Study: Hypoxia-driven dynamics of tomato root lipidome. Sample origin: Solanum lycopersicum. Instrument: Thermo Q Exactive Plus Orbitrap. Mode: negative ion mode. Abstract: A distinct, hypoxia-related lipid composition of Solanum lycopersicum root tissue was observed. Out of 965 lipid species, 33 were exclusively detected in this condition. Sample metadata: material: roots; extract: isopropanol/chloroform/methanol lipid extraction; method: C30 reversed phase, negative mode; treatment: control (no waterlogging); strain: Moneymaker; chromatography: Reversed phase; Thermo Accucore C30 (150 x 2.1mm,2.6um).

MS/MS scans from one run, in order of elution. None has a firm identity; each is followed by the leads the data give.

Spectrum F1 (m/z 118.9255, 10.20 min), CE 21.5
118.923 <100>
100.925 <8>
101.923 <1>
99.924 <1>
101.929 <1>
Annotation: Reads as inorganic or metal-containing ion. The spectrum may be mixed.

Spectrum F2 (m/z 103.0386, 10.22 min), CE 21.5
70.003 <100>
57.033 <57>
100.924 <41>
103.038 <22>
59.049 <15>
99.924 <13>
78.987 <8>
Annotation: Mass differences fit CH2O2 to 57.033. The spectrum may be mixed.

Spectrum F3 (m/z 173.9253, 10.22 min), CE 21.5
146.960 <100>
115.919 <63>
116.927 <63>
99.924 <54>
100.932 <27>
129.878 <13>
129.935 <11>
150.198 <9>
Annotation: Reads as inorganic or metal-containing ion.

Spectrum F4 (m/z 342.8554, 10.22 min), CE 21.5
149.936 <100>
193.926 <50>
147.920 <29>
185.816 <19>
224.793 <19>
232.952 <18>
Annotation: Reads as inorganic or metal-containing ion. This scan alone may not settle the call.

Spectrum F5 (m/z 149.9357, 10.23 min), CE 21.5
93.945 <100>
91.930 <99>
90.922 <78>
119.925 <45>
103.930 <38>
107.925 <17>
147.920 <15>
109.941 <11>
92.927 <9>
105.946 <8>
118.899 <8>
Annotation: Reads as inorganic or metal-containing ion.

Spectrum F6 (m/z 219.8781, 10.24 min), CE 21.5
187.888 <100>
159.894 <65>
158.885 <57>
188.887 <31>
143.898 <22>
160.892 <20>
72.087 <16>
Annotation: Reads as inorganic or metal-containing ion.

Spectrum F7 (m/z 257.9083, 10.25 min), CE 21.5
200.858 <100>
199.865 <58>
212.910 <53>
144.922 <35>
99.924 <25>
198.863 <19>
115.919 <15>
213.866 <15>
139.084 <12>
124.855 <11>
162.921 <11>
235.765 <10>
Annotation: Reads as inorganic or metal-containing ion.

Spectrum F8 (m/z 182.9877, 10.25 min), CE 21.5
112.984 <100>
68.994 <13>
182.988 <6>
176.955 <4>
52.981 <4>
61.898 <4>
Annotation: Reads as inorganic or metal-containing ion. This scan alone may not settle the call.
